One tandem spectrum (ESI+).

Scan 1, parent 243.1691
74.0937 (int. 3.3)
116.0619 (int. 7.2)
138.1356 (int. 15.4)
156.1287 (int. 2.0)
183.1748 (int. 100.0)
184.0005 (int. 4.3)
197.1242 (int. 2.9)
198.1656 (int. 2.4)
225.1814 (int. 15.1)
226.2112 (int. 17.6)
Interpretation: Composition C12H23N2O3+; not identified further. A better scan would help confirm this. RT = 296 s

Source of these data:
Species: Homo sapiens
Mass spectrometer: LTQ Orbitrap Velos
Material: primary human airway epithelial cells
Method: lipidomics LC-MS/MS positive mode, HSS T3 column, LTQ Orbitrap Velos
Time: 36 h
Treatment: mock infection
Data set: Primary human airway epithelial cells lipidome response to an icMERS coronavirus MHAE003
